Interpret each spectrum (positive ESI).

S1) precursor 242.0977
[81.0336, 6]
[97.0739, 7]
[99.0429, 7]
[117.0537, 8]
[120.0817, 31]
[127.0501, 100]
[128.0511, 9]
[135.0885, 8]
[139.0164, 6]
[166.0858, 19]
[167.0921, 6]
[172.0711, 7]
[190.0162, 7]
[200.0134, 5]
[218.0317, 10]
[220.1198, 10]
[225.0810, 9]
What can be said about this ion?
Fragments with one fitting formula: 120.0817 C8H10N+, 81.0336 C5H5O+. Often a marker: 120.0817 (phenylalanine immonium); isomers are possible. No confident formula. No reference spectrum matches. tR 42 s.

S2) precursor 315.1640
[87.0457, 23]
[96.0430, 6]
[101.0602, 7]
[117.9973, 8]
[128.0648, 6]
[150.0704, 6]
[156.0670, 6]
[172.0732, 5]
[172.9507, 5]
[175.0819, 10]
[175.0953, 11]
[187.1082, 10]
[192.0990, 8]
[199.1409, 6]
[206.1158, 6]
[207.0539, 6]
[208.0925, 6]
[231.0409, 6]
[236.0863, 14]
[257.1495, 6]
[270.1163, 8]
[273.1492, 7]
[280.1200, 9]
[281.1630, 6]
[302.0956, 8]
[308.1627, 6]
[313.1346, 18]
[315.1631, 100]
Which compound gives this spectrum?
Fragments with one fitting formula: 101.0602 C5H9O2+. No confident formula. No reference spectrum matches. tR 116 s.

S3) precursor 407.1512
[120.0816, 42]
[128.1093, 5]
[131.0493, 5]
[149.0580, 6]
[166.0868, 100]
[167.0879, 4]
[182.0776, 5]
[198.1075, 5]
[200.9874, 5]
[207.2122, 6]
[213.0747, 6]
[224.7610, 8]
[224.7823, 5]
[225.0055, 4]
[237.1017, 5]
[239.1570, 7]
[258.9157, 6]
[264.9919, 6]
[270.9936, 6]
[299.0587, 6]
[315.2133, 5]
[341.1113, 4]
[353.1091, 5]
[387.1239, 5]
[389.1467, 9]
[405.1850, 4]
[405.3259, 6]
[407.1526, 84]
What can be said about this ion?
Fragments with one fitting formula: 166.0868 C9H12NO2+, 120.0816 C8H10N+. Often a marker: 120.0816 (phenylalanine immonium); isomers are possible. No confident formula. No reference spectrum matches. tR 43 s.

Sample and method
Organism: Homo sapiens
Acquired on: maXis impact HD
Material: stool (fecal swab)
Method: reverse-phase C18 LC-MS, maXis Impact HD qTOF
Extract: 90% ethanol-water
Dataset: American Gut Phase 1 - Metabolomics
MassIVE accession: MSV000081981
